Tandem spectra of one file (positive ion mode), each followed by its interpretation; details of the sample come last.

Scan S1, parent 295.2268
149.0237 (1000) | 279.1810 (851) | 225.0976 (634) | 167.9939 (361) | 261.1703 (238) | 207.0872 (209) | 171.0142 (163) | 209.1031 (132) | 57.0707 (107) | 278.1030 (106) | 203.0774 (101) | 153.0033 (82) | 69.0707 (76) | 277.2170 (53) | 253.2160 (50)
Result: Ion formula probably C18H31O3+. The call may need more than this one scan. Much of the strong signal is not assigned to this ion. RT = 32.6 min

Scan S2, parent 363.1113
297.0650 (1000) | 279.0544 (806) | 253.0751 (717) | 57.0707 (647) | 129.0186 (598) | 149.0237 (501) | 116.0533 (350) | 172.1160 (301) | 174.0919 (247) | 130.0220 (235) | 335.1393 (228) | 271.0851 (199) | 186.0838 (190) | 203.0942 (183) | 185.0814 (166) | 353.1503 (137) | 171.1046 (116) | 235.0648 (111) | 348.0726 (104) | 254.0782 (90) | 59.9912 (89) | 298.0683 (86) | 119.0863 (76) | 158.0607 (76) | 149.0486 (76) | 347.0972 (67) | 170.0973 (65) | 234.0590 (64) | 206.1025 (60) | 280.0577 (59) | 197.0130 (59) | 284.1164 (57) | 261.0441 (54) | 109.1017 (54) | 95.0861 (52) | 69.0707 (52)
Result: Small ions: 119.0863 C9H11+, 109.1017 C8H13+, 95.0861 C7H11+, 69.0707 C5H9+, 57.0707 C4H9+. RT = 32.6 min

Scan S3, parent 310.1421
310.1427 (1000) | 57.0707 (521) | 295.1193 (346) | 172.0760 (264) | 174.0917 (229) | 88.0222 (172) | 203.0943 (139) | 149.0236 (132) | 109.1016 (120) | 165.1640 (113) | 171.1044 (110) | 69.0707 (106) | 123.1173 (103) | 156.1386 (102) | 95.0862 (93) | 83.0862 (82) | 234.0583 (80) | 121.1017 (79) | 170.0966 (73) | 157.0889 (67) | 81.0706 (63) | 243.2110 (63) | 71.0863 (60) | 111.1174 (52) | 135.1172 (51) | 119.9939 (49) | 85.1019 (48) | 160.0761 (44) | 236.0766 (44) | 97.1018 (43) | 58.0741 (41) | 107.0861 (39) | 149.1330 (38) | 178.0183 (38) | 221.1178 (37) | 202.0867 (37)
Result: Small ions: 123.1173 C9H15+, 121.1017 C9H13+, 109.1016 C8H13+, 95.0862 C7H11+, 83.0862 C6H11+, 81.0706 C6H9+, 69.0707 C5H9+, 57.0707 C4H9+. RT = 32.6 min

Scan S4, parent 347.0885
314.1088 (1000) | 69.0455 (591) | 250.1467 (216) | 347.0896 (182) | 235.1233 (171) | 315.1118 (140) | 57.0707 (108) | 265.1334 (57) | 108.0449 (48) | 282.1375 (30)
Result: Small ions: 69.0455 C3H5N2+, 57.0707 C4H9+. Candidate ion formulas, none certain: C17H19N2O2S2+, score 0.79. The first would be C17H18N2O2S2 as [M+H]+. RT = 32.6 min

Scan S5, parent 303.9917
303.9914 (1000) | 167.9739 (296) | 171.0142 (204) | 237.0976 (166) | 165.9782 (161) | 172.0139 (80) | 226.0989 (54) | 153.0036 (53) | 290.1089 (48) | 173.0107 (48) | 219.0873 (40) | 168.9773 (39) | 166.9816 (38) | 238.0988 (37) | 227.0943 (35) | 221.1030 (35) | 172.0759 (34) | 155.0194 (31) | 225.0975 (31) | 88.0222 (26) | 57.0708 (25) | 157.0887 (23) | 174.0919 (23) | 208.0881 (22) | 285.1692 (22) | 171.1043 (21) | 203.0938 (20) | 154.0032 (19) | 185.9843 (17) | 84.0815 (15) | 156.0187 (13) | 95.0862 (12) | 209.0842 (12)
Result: Reads as inorganic or metal-containing ion. This scan alone may not settle the call. Confidence 0.78. RT = 32.6 min

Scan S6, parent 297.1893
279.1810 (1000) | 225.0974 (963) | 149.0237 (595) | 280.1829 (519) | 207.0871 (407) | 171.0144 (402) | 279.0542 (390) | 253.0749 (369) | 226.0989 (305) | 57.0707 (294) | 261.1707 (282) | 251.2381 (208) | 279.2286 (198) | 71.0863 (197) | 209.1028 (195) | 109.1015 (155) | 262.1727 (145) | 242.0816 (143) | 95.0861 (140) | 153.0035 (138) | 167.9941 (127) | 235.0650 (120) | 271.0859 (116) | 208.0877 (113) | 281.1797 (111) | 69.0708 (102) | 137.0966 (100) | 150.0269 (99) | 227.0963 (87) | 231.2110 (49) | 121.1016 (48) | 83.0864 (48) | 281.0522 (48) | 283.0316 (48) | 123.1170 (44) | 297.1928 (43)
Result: Small ions: 137.0966 C9H13O+, 109.1015 C8H13+, 95.0861 C7H11+, 71.0863 C5H11+, 69.0708 C5H9+, 57.0707 C4H9+. RT = 32.6 min

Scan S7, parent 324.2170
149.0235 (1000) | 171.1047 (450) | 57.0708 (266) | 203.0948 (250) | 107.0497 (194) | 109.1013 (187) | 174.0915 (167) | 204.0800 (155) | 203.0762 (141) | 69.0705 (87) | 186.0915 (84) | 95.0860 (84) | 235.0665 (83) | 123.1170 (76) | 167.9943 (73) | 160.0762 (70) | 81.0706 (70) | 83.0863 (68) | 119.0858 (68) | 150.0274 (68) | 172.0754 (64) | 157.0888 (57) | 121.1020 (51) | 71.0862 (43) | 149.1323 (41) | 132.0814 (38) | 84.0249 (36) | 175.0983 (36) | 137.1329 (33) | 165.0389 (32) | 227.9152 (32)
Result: Fragments: 149.0235 C8H5O3+, 109.1013 C8H13+, 107.0497 C7H7O+, 95.0860 C7H11+, 69.0705 C5H9+, 57.0708 C4H9+. Ion formula probably C18H30NO4+. Confidence 0.85. RT = 32.6 min

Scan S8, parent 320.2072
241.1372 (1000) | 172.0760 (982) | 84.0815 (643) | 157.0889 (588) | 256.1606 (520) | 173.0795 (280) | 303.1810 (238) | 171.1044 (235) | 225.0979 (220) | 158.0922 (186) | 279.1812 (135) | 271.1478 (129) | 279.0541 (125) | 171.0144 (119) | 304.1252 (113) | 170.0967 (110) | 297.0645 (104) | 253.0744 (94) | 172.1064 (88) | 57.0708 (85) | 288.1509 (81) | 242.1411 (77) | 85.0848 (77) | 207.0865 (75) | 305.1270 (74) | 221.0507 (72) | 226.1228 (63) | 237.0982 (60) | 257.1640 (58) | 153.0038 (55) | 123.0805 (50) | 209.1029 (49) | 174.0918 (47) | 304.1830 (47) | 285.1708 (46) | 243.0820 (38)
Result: Precursor loses NH3 to 303.1810. Small ions: 84.0815 C5H10N+, 57.0708 C4H9+. Often a marker: 84.0815 (lysine or pipecolate immonium); isomers are possible. RT = 32.6 min

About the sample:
Source given for the study: environmental samples
This injection: method: amino acid targeted analysis; material: fracking fluid
Title: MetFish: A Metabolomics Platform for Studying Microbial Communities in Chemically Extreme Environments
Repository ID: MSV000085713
